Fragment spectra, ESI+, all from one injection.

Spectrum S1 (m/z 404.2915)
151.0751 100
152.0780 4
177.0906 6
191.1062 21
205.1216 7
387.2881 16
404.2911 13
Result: Tentative formulas, best first: C21H43NO4P+, score 0.55. If right, neutral C21H42NO4P, [M+H]+. Small ions: 151.0751 C9H11O2+. Collision energy 28.

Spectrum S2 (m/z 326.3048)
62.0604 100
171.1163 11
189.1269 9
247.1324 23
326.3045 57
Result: Probably NAE 18:1, C20H39NO2, as [M+H]+. Collision energy 28.
Peak formulas, by exact mass: 62.0604 C2H8NO+; 326.3045 C20H40NO2+ (precursor)

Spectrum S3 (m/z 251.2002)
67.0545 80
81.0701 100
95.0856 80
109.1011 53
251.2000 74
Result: C16H27O2+; most likely C16H26O2 as [M+H]+. No structure assigned. Collision energy 28.
Ranked candidates for C16H26O2 [M+H]+: Sclareolide, CC1(C)CCCC2(C)C1CCC1(C)OC(=O)CC12, p=0.20; something else, p=0.80
Peak formulas, by exact mass: 67.0545 C5H7+ (C11H20O2 lost); 81.0701 C6H9+ (C10H18O2 lost); 95.0856 C7H11+ (C9H16O2 lost); 109.1011 C8H13+ (C8H14O2 lost); 251.2000 C16H27O2+ (precursor)

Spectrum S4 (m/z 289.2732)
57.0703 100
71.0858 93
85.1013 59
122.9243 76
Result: Probably MG O-14:0, C17H36O3, as [M+H]+. Collision energy 28.
Peak formulas, by exact mass: 57.0703 C4H9+; 71.0858 C5H11+; 85.1013 C6H13+

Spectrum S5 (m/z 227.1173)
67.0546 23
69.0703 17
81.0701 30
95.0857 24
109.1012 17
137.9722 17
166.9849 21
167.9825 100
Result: Small ions: 109.1012 C8H13+, 95.0857 C7H11+, 81.0701 C6H9+, 69.0703 C5H9+, 67.0546 C5H7+. Collision energy 28.

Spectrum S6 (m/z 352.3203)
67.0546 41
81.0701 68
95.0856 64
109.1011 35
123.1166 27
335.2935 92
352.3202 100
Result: C22H42NO2+; most likely C22H38O2 as [M+NH4]+. No structure assigned. Collision energy 28.
Peak formulas, by exact mass: 67.0546 C5H7+; 81.0701 C6H9+; 95.0856 C7H11+; 109.1011 C8H13+; 123.1166 C9H15+; 335.2935 C22H39O2+ (NH3 lost); 352.3202 C22H42NO2+ (precursor)

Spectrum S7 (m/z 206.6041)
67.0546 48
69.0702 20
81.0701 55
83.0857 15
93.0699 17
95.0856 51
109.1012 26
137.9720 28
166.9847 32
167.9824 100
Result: Not annotated. Collision energy 28.

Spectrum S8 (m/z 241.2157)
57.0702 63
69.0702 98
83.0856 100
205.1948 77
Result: [M+H]+ of C15H28O2, probably Cyclopentadecanolide, O=C1CCCCCCCCCCCCCCO1. Collision energy 28.
Ranked candidates for C15H28O2 [M+H]+: Cyclopentadecanolide, O=C1CCCCCCCCCCCCCCO1, p=0.77; something else, p=0.23
Peak formulas, by exact mass: 57.0702 C4H9+ (C11H20O2 lost); 69.0702 C5H9+ (C10H20O2 lost); 83.0856 C6H11+ (C9H18O2 lost); 205.1948 C15H25+ (2 H2O lost)
